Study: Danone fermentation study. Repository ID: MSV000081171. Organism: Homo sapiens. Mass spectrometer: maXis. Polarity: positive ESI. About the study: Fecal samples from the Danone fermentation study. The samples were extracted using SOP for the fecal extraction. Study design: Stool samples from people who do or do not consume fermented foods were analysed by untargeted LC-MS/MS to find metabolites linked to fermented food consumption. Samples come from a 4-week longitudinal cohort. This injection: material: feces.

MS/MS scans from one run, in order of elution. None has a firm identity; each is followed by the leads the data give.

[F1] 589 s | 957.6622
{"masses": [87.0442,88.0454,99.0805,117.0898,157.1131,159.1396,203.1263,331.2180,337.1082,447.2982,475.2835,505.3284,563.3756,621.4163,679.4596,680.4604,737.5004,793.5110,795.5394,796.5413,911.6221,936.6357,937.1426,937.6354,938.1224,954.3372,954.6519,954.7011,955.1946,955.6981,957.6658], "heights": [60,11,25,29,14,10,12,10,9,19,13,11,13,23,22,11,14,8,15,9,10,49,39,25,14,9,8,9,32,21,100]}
Mass differences fit C2H6O to 911.6221. Small ions: 99.0805 C6H11O+, 87.0442 C4H7O2+. No formula scored well. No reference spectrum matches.

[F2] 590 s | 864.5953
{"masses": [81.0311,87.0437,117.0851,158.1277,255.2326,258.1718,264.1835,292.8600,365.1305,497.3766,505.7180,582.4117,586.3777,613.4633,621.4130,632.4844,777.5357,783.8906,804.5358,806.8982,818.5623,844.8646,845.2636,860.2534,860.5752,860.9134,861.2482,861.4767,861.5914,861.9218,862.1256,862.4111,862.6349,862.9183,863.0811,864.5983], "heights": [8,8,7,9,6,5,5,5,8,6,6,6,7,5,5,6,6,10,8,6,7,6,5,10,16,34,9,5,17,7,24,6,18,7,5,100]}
Small ions: 158.1277 C7H16N3O+, 87.0437 C4H7O2+. No formula scored well. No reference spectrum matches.

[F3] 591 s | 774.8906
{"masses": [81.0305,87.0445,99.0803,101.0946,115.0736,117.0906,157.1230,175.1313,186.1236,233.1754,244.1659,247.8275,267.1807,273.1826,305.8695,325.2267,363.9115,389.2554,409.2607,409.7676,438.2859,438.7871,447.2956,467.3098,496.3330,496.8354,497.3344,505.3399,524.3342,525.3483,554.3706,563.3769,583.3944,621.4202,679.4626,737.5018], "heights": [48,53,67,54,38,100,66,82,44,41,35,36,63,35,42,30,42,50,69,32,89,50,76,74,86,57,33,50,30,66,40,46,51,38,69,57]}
Small ions: 157.1230 C9H17O2+, 87.0445 C4H7O2+. No formula scored well. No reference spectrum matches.

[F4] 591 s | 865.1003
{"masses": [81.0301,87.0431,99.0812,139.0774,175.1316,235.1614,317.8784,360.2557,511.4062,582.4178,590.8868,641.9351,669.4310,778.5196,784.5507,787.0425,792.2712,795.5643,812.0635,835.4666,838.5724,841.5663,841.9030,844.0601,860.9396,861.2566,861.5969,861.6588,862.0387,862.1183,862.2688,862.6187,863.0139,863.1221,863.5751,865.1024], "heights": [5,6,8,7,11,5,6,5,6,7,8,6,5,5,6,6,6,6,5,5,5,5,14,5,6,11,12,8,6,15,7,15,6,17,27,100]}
Small ions: 99.0812 C6H11O+, 87.0431 C4H7O2+. No formula scored well. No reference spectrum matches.

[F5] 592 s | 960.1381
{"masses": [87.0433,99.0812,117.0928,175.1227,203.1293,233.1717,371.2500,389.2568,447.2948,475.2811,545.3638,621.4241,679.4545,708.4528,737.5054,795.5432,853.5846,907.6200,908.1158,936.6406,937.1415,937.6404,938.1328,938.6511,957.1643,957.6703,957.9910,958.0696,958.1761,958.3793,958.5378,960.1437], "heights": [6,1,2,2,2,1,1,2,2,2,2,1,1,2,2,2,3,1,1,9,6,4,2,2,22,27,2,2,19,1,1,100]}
Small ions: 99.0812 C6H11O+, 87.0433 C4H7O2+. No formula scored well. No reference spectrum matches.

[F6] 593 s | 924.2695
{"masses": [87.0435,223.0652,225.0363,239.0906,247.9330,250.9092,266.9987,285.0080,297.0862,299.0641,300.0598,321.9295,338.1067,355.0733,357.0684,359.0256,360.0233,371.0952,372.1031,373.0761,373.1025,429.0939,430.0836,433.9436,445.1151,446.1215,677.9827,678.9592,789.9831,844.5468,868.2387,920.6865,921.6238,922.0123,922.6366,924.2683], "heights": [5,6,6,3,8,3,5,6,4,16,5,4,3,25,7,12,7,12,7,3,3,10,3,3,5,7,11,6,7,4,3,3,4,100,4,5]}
Reads as siloxane background ion. This scan alone may not settle the call.

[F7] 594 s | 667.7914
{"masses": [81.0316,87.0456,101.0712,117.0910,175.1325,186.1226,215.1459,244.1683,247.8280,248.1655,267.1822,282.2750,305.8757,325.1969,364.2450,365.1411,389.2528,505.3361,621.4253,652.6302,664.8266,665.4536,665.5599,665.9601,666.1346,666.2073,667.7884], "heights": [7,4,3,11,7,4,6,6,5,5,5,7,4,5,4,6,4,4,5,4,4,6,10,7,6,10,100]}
Reads as inorganic or metal-containing ion. This scan alone may not settle the call.

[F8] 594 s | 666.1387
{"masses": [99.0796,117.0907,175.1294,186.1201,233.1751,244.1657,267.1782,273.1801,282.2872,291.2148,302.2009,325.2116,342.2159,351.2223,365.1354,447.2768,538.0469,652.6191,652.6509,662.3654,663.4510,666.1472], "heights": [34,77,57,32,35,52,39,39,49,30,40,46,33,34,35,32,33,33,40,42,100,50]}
Reads as inorganic or metal-containing ion. This scan alone may not settle the call.

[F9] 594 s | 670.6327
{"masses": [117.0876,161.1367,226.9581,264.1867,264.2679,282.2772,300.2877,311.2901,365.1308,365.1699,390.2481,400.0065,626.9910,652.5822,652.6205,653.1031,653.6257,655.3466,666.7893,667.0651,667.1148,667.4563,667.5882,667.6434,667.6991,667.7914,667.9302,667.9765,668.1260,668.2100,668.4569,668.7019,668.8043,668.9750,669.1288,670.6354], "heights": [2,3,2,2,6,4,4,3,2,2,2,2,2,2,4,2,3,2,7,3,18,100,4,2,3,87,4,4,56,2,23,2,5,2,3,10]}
Ion formula probably C41H84NO5+. This scan alone may not settle the call. Some main peaks are unassigned, so the spectrum may be mixed.

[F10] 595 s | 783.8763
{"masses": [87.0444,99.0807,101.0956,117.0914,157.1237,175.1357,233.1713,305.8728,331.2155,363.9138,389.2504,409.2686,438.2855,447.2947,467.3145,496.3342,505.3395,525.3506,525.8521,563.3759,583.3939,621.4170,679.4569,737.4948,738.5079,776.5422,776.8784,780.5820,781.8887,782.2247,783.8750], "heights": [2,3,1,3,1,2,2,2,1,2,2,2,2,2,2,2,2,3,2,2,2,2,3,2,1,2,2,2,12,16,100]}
Small ions: 117.0914 C6H13O2+, 99.0807 C6H11O+, 87.0444 C4H7O2+. No formula scored well. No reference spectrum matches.

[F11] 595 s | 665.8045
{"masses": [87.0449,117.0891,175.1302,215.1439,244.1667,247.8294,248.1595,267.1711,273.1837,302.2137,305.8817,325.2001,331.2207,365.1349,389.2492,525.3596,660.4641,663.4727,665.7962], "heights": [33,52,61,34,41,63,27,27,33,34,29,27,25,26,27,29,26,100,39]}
Reads as inorganic or metal-containing ion. This scan alone may not settle the call.

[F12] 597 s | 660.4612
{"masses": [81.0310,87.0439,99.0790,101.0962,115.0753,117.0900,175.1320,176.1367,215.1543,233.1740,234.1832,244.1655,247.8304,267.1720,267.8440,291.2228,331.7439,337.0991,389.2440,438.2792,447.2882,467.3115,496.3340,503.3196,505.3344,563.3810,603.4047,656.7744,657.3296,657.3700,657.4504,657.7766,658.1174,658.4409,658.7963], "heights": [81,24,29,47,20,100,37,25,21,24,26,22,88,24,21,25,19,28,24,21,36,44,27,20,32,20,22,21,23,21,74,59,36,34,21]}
Small ions: 115.0753 C6H11O2+, 101.0962 C6H13O+, 87.0439 C4H7O2+. No formula scored well. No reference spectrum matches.

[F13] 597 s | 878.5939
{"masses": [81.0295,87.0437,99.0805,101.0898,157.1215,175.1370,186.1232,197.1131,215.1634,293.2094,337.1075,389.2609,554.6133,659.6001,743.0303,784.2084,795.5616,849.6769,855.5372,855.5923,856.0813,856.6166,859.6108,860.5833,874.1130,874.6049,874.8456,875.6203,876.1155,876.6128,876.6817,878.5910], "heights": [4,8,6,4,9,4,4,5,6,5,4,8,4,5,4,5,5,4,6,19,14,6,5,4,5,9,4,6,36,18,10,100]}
Mass differences fit H2O to 860.5833. Small ions: 99.0805 C6H11O+, 87.0437 C4H7O2+. No formula scored well. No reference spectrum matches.

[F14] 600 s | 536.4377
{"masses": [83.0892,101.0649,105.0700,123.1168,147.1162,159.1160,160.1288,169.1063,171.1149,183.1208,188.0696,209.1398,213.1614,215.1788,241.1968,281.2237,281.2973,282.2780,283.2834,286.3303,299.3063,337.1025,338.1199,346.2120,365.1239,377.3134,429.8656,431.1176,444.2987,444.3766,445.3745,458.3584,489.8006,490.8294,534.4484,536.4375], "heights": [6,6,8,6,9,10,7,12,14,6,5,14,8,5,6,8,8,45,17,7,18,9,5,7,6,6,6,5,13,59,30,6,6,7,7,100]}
Mass differences fit C3H9NO2 to 445.3745. Small ions: 159.1160 C12H15+, 147.1162 C11H15+, 123.1168 C9H15+, 105.0700 C8H9+. No formula scored well. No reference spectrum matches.

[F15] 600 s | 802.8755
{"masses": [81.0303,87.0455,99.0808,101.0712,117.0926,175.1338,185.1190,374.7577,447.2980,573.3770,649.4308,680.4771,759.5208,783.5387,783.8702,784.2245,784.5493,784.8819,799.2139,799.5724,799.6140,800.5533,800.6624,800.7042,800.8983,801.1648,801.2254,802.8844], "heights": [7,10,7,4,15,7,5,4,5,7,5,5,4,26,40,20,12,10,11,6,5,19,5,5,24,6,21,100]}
Small ions: 101.0712 C4H9N2O+, 99.0808 C6H11O+. No formula scored well. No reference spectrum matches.

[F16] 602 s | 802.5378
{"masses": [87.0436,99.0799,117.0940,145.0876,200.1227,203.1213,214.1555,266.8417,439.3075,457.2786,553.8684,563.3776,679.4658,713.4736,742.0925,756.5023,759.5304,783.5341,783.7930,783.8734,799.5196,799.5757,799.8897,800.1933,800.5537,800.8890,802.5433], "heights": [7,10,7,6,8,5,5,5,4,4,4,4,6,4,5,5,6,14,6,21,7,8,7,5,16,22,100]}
Mass differences fit HNCO to 759.5304. Small ions: 87.0436 C4H7O2+. No formula scored well. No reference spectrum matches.
